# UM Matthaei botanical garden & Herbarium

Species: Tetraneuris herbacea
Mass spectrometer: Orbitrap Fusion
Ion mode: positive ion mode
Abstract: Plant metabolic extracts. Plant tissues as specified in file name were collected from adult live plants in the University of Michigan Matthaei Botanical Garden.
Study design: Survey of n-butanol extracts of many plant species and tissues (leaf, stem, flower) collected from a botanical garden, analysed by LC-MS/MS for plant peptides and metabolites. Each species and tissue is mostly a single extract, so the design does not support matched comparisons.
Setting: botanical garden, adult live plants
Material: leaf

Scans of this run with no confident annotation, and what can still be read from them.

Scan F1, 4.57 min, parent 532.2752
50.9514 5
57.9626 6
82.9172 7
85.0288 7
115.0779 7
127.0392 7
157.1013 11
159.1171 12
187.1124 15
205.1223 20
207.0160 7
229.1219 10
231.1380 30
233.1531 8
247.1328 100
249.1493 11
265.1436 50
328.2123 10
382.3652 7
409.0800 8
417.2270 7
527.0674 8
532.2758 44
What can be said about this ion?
Ion C25H42NO11+, likely [M+NH4]+ of C25H38O11; structure open. Estimated probability 0.86.
Peak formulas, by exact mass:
- 85.0288 = C4H5O2+
- 127.0392 = C6H7O3+
- 157.1013 = C12H13+
- 159.1171 = C12H15+
- 187.1124 = C13H15O+
- 205.1223 = C13H17O2+
- 229.1219 = C15H17O2+
- 231.1380 = C15H19O2+
- 233.1531 = C15H21O2+
- 247.1328 = C15H19O3+
- 249.1493 = C15H21O3+
- 265.1436 = C15H21O4+
- 328.2123 = C17H30NO5+
- 417.2270 = C24H33O6+
- 532.2758 = precursor

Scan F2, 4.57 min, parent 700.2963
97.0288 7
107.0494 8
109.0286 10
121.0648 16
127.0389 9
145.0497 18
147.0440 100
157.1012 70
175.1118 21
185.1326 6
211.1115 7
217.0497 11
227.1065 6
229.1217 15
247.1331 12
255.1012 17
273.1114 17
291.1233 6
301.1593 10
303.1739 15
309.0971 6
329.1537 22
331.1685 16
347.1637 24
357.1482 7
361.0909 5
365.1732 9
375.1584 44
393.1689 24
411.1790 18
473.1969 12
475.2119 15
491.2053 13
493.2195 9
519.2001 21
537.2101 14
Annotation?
Ion C36H46NO13+, likely [M+NH4]+ of C36H42O13; structure open. Estimated probability 0.85.
Peak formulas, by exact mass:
- 97.0288 = C5H5O2+
- 107.0494 = C7H7O+
- 109.0286 = C6H5O2+
- 121.0648 = C8H9O+
- 127.0389 = C6H7O3+
- 145.0497 = C6H9O4+
- 147.0440 = C9H7O2+
- 157.1012 = C12H13+
- 175.1118 = C12H15O+
- 185.1326 = C14H17+
- 211.1115 = C15H15O+
- 217.0497 = C12H9O4+
- 227.1065 = C15H15O2+
- 229.1217 = C15H17O2+
- 247.1331 = C15H19O3+
- 255.1012 = C16H15O3+
- 273.1114 = C16H17O4+
- 291.1233 = C16H19O5+
- 301.1593 = C22H21O+
- 303.1739 = C22H23O+
- 309.0971 = C15H17O7+
- 329.1537 = C23H21O2+
- 331.1685 = C23H23O2+
- 347.1637 = C23H23O3+
- 357.1482 = C24H21O3+
- 361.0909 = C18H17O8+
- 375.1584 = C24H23O4+
- 393.1689 = C24H25O5+
- 411.1790 = C24H27O6+
- 473.1969 = C29H29O6+
- 475.2119 = C29H31O6+
- 491.2053 = C29H31O7+
- 519.2001 = C30H31O8+
- 537.2101 = C30H33O9+

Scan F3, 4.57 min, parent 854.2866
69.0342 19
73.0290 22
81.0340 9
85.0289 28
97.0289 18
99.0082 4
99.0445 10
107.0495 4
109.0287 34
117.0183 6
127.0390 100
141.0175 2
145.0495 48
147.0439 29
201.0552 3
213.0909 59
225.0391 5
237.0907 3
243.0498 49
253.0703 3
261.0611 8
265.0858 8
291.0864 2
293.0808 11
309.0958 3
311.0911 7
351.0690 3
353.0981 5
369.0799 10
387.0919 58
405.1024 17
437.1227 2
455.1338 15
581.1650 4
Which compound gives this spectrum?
Ion C42H48NO18+, likely [M+NH4]+ of C42H44O18; structure open. Estimated probability 0.87.
Peak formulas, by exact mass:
- 69.0342 = C4H5O+
- 73.0290 = C3H5O2+
- 81.0340 = C5H5O+
- 85.0289 = C4H5O2+
- 97.0289 = C5H5O2+
- 99.0445 = C5H7O2+
- 109.0287 = C6H5O2+
- 117.0183 = C4H5O4+
- 127.0390 = C6H7O3+
- 145.0495 = C6H9O4+
- 147.0439 = C9H7O2+
- 213.0909 = C14H13O2+
- 225.0391 = C10H9O6+
- 243.0498 = C10H11O7+
- 261.0611 = C10H13O8+
- 265.0858 = C17H13O3+
- 293.0808 = C18H13O4+
- 311.0911 = C18H15O5+
- 387.0919 = C16H19O11+
- 405.1024 = C16H21O12+
- 455.1338 = C24H23O9+

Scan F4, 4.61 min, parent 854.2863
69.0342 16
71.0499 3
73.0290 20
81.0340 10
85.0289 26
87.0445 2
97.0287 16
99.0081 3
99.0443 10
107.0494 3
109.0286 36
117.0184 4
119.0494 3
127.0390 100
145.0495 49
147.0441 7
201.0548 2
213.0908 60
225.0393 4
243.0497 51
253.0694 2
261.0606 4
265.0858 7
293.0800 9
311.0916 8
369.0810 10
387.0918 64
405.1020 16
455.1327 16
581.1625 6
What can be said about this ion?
Ion C42H48NO18+, likely [M+NH4]+ of C42H44O18; structure open. Estimated probability 0.87.
Peak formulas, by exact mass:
- 69.0342 = C4H5O+
- 73.0290 = C3H5O2+
- 81.0340 = C5H5O+
- 85.0289 = C4H5O2+
- 97.0287 = C5H5O2+
- 99.0443 = C5H7O2+
- 109.0286 = C6H5O2+
- 127.0390 = C6H7O3+
- 145.0495 = C6H9O4+
- 147.0441 = C9H7O2+
- 213.0908 = C14H13O2+
- 225.0393 = C10H9O6+
- 243.0497 = C10H11O7+
- 261.0606 = C10H13O8+
- 265.0858 = C17H13O3+
- 293.0800 = C18H13O4+
- 311.0916 = C18H15O5+
- 369.0810 = C16H17O10+
- 387.0918 = C16H19O11+
- 405.1020 = C16H21O12+
- 455.1327 = C24H23O9+

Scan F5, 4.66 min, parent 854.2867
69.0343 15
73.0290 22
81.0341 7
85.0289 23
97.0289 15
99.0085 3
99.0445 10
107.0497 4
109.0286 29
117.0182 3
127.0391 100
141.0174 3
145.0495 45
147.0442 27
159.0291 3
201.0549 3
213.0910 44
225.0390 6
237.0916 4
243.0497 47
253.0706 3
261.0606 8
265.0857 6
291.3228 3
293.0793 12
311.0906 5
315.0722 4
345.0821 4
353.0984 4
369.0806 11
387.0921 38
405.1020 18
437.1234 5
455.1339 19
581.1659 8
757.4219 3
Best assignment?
Ion C42H48NO18+, likely [M+NH4]+ of C42H44O18; structure open. Estimated probability 0.87.
Peak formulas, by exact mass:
- 69.0343 = C4H5O+
- 73.0290 = C3H5O2+
- 81.0341 = C5H5O+
- 85.0289 = C4H5O2+
- 97.0289 = C5H5O2+
- 99.0445 = C5H7O2+
- 109.0286 = C6H5O2+
- 127.0391 = C6H7O3+
- 145.0495 = C6H9O4+
- 147.0442 = C9H7O2+
- 213.0910 = C14H13O2+
- 225.0390 = C10H9O6+
- 237.0916 = C16H13O2+
- 243.0497 = C10H11O7+
- 261.0606 = C10H13O8+
- 265.0857 = C17H13O3+
- 311.0906 = C18H15O5+
- 315.0722 = C13H15O9+
- 345.0821 = C14H17O10+
- 369.0806 = C16H17O10+
- 387.0921 = C16H19O11+
- 405.1020 = C16H21O12+
- 437.1234 = C24H21O8+
- 455.1339 = C24H23O9+
- 581.1659 = C30H29O12+

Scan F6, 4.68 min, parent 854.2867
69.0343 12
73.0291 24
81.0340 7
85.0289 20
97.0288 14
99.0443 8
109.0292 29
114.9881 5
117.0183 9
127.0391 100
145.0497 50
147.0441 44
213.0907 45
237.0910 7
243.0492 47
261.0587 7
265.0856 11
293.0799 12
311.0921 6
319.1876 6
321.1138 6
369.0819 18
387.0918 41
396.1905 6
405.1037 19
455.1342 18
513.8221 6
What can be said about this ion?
Ion C42H48NO18+, likely [M+NH4]+ of C42H44O18; structure open. Estimated probability 0.87.
Peak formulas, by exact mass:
- 69.0343 = C4H5O+
- 73.0291 = C3H5O2+
- 81.0340 = C5H5O+
- 85.0289 = C4H5O2+
- 97.0288 = C5H5O2+
- 99.0443 = C5H7O2+
- 109.0292 = C6H5O2+
- 117.0183 = C4H5O4+
- 127.0391 = C6H7O3+
- 145.0497 = C6H9O4+
- 147.0441 = C9H7O2+
- 213.0907 = C14H13O2+
- 237.0910 = C16H13O2+
- 243.0492 = C10H11O7+
- 265.0856 = C17H13O3+
- 293.0799 = C18H13O4+
- 311.0921 = C18H15O5+
- 321.1138 = C20H17O4+
- 369.0819 = C16H17O10+
- 387.0918 = C16H19O11+
- 405.1037 = C16H21O12+
- 455.1342 = C24H23O9+

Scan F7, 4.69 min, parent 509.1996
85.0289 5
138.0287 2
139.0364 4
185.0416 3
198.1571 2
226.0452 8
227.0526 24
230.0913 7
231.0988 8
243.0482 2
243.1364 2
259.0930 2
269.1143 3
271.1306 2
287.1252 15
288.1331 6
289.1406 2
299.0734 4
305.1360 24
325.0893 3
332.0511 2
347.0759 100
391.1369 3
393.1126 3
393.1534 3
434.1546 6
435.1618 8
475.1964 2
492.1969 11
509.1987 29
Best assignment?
Ion formula probably C23H34NaO11+. Estimated probability 0.81.
Peak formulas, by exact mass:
- 85.0289 = C4H5O2+
- 227.0526 = C8H12NaO6+
- 231.0988 = C12H16NaO3+
- 287.1252 = C15H20NaO4+
- 299.0734 = C11H16NaO8+
- 305.1360 = C15H22NaO5+
- 347.0759 = C15H16NaO8+
- 435.1618 = C20H28NaO9+ loss of C3H6O2
- 492.1969 = C23H33NaO10+•
- 509.1987 = precursor

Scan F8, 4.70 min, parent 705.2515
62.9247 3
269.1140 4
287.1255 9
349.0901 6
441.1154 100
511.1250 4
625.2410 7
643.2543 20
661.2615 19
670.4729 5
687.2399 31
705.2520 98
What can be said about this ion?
Ion C36H42NaO13+, likely [M+Na]+ of C36H42O13; structure open. Estimated probability 0.80.
Peak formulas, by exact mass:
- 269.1140 = C15H18NaO3+
- 287.1255 = C15H20NaO4+
- 349.0901 = C15H18NaO8+
- 441.1154 = C21H22NaO9+
- 625.2410 = C35H38NaO9+ loss of CH4O4
- 643.2543 = C35H40NaO10+ loss of CH2O3
- 661.2615 = C35H42NaO11+ loss of CO2
- 687.2399 = C36H40NaO12+ loss of H2O
- 705.2520 = precursor

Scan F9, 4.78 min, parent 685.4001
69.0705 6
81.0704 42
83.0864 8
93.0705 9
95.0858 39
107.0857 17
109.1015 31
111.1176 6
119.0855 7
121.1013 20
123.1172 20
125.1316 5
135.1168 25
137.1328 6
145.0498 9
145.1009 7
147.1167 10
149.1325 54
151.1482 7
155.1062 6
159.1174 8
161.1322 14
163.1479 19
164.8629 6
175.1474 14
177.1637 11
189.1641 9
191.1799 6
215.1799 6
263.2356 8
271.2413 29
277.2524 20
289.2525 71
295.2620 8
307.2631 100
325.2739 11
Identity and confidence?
Ion formula probably C32H61O15+. Estimated probability 0.81.
Peak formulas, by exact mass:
- 69.0705 = C5H9+
- 81.0704 = C6H9+
- 83.0864 = C6H11+
- 93.0705 = C7H9+
- 95.0858 = C7H11+
- 107.0857 = C8H11+
- 109.1015 = C8H13+
- 111.1176 = C8H15+
- 119.0855 = C9H11+
- 121.1013 = C9H13+
- 123.1172 = C9H15+
- 125.1316 = C9H17+
- 135.1168 = C10H15+
- 137.1328 = C10H17+
- 145.0498 = C6H9O4+
- 145.1009 = C11H13+
- 147.1167 = C11H15+
- 149.1325 = C11H17+
- 151.1482 = C11H19+
- 155.1062 = C9H15O2+
- 159.1174 = C12H15+
- 161.1322 = C12H17+
- 163.1479 = C12H19+
- 175.1474 = C13H19+
- 177.1637 = C13H21+
- 189.1641 = C14H21+
- 191.1799 = C14H23+
- 215.1799 = C16H23+
- 271.2413 = C20H31+
- 277.2524 = C19H33O+
- 289.2525 = C20H33O+
- 295.2620 = C19H35O2+
- 307.2631 = C20H35O2+
- 325.2739 = C20H37O3+

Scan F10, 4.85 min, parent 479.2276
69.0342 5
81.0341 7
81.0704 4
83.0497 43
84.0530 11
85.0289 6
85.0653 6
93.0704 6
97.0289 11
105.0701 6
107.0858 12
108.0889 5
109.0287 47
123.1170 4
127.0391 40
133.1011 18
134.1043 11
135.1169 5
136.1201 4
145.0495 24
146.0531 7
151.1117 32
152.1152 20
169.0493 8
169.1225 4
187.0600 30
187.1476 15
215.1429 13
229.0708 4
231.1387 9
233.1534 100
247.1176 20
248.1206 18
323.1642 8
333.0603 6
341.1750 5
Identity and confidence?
Ion C25H35O9+, likely [M+H]+ of C25H34O9; structure open. Likely class: Prenol lipids. Estimated probability 0.77.
Peak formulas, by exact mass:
- 69.0342 = C4H5O+
- 81.0341 = C5H5O+
- 83.0497 = C5H7O+
- 85.0289 = C4H5O2+
- 85.0653 = C5H9O+
- 93.0704 = C7H9+
- 97.0289 = C5H5O2+
- 105.0701 = C8H9+
- 107.0858 = C8H11+
- 109.0287 = C6H5O2+
- 127.0391 = C6H7O3+
- 133.1011 = C10H13+
- 135.1169 = C10H15+
- 145.0495 = C6H9O4+
- 151.1117 = C10H15O+
- 169.0493 = C8H9O4+
- 169.1225 = C10H17O2+
- 187.0600 = C8H11O5+
- 187.1476 = C14H19+
- 215.1429 = C15H19O+
- 229.0708 = C10H13O6+
- 231.1387 = C15H19O2+
- 233.1534 = C15H21O2+
- 247.1176 = C11H19O6+
- 248.1206 = C18H16O+•
- 341.1750 = C21H25O4+

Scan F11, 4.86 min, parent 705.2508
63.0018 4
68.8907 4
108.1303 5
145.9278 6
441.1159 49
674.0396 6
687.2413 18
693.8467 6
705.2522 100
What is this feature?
Ion C36H42NaO13+, likely [M+Na]+ of C36H42O13; structure open. This scan alone may not settle the call. Estimated probability 0.74.
Peak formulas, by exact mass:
- 441.1159 = C21H22NaO9+
- 687.2413 = C36H40NaO12+ loss of H2O
- 705.2522 = precursor

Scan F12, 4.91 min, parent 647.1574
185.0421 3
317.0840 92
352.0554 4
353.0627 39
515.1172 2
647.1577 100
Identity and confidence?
Tentatively COc1cc(O)c2c(=O)c(OC3OC(CO)C(O)C(O)C3OC3OCC(O)C(O)C3O)c(-c3ccc(O)c(OC)c3)oc2c1 or a related isomer (C28H32O16, [M+Na]+). Estimated probability 0.51.
Peak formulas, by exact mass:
- 317.0840 = C11H18NaO9+
- 353.0627 = C17H14NaO7+
- 647.1577 = precursor

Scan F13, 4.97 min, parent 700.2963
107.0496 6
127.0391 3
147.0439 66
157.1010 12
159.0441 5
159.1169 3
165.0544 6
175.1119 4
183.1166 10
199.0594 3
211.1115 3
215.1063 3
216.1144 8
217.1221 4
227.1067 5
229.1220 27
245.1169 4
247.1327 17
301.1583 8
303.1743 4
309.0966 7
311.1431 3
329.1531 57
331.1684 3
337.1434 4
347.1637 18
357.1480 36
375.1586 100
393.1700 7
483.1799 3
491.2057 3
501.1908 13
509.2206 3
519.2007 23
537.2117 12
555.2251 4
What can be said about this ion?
Ion C36H46NO13+, likely [M+NH4]+ of C36H42O13; structure open. Estimated probability 0.90.
Peak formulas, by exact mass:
- 107.0496 = C7H7O+
- 147.0439 = C9H7O2+
- 157.1010 = C12H13+
- 159.0441 = C10H7O2+
- 165.0544 = C9H9O3+
- 183.1166 = C14H15+
- 217.1221 = C14H17O2+
- 227.1067 = C15H15O2+
- 229.1220 = C15H17O2+
- 245.1169 = C15H17O3+
- 247.1327 = C15H19O3+
- 301.1583 = C22H21O+
- 303.1743 = C22H23O+
- 309.0966 = C15H17O7+
- 329.1531 = C23H21O2+
- 347.1637 = C23H23O3+
- 357.1480 = C24H21O3+
- 375.1586 = C24H23O4+
- 393.1700 = C24H25O5+
- 519.2007 = C30H31O8+
- 537.2117 = C30H33O9+

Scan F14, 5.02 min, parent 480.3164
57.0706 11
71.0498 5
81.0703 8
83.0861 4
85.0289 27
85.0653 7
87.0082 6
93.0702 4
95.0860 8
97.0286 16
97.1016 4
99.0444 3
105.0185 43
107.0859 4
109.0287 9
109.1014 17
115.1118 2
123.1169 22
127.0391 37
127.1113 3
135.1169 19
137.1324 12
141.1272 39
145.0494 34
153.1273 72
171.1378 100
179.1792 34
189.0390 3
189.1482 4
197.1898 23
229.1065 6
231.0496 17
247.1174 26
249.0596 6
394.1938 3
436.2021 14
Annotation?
Ion C23H46NO9+, likely [M+NH4]+ of C23H42O9; structure open. Estimated probability 0.79.
Peak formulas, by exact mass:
- 57.0706 = C4H9+
- 71.0498 = C4H7O+
- 81.0703 = C6H9+
- 85.0289 = C4H5O2+
- 85.0653 = C5H9O+
- 87.0082 = C3H3O3+
- 93.0702 = C7H9+
- 95.0860 = C7H11+
- 97.0286 = C5H5O2+
- 105.0185 = C3H5O4+
- 109.0287 = C6H5O2+
- 109.1014 = C8H13+
- 123.1169 = C9H15+
- 127.0391 = C6H7O3+
- 135.1169 = C10H15+
- 137.1324 = C10H17+
- 141.1272 = C9H17O+
- 145.0494 = C6H9O4+
- 153.1273 = C10H17O+
- 171.1378 = C10H19O2+
- 179.1792 = C13H23+
- 197.1898 = C13H25O+
- 229.1065 = C11H17O5+
- 231.0496 = C9H11O7+
- 247.1174 = C11H19O6+
- 249.0596 = C9H13O8+

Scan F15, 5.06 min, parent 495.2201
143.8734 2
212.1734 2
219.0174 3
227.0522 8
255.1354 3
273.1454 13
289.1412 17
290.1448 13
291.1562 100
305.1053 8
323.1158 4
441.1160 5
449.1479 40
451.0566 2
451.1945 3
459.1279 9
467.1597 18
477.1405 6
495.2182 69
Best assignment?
Ion formula probably C23H36NaO10+. Estimated probability 0.64.
Peak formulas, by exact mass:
- 227.0522 = C8H12NaO6+
- 273.1454 = C15H22NaO3+
- 289.1412 = C15H22NaO4+
- 291.1562 = C15H24NaO4+
- 495.2182 = precursor

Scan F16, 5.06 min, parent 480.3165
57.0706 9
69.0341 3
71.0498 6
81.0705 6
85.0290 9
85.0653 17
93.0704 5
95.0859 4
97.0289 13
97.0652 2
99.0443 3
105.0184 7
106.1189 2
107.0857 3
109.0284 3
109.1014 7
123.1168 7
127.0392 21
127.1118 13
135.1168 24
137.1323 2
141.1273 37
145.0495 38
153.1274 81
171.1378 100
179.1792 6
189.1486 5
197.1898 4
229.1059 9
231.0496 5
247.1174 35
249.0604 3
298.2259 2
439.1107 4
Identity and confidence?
Ion C23H46NO9+, likely [M+NH4]+ of C23H42O9; structure open. Estimated probability 0.79.
Peak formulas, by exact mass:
- 57.0706 = C4H9+
- 71.0498 = C4H7O+
- 81.0705 = C6H9+
- 85.0290 = C4H5O2+
- 85.0653 = C5H9O+
- 93.0704 = C7H9+
- 97.0289 = C5H5O2+
- 105.0184 = C3H5O4+
- 109.1014 = C8H13+
- 123.1168 = C9H15+
- 127.0392 = C6H7O3+
- 127.1118 = C8H15O+
- 135.1168 = C10H15+
- 141.1273 = C9H17O+
- 145.0495 = C6H9O4+
- 153.1274 = C10H17O+
- 171.1378 = C10H19O2+
- 179.1792 = C13H23+
- 189.1486 = C10H21O3+
- 197.1898 = C13H25O+
- 231.0496 = C9H11O7+
- 247.1174 = C11H19O6+
